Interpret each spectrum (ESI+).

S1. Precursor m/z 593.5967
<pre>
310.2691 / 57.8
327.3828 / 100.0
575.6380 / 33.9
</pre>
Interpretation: Ion formula probably C38H77N2O2+. A better scan would help confirm this. Eluted at 23.9 min.

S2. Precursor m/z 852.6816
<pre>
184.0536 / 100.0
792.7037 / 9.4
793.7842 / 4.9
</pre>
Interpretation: Ion formula probably C50H95NO7P+. A better scan would help confirm this. Eluted at 24.0 min.

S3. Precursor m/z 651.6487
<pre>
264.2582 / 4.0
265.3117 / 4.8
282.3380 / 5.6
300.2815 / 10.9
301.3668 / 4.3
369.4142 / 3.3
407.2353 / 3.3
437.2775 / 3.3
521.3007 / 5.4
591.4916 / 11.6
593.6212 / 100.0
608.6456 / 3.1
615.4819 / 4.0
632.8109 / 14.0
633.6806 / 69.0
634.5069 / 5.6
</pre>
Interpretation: Reads as inorganic or metal-containing ion. A better scan would help confirm this. Confidence 0.78. Eluted at 24.0 min.

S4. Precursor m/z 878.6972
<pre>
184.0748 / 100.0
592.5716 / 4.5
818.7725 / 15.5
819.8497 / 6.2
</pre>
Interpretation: Likely formula C52H96NO7P ([M+H]+, ion C52H97NO7P+). Likely class: Glycerophospholipids. Confidence 0.81. Eluted at 24.0 min.
Peak formulas, by exact mass: 184.0748: C12H10NO+

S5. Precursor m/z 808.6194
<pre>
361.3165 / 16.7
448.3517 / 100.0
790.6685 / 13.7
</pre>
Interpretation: Ion formula C47H87NO7P+; adduct and structure open. A better scan would help confirm this. Eluted at 24.1 min.

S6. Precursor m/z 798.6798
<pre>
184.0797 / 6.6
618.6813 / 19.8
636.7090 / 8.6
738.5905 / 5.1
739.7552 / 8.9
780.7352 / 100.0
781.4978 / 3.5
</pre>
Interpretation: Ion formula C47H92NO8+; adduct and structure open. A better scan would help confirm this. Eluted at 24.1 min.

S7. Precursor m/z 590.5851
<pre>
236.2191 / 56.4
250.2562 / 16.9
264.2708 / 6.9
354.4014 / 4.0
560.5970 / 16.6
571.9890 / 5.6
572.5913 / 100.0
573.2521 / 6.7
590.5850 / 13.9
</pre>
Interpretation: Ion formula probably C39H76NO2+. Much of the strong signal is not assigned to this ion. Eluted at 24.1 min.

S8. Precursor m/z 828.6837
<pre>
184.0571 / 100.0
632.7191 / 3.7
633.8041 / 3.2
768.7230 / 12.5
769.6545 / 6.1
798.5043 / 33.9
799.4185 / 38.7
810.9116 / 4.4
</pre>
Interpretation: Ion formula C48H95NO7P+; adduct and structure open. A better scan would help confirm this. Eluted at 24.2 min.

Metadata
Species: Homo sapiens
Acquired on: LTQ Velos ETD
Study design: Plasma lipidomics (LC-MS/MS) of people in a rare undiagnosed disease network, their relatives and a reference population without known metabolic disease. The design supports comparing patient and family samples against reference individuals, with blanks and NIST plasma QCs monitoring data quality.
Sample metadata: method: LC-MS/MS lipidomics positive mode; material: blood plasma; clinical group: reference population, no known metabolic disease
Project: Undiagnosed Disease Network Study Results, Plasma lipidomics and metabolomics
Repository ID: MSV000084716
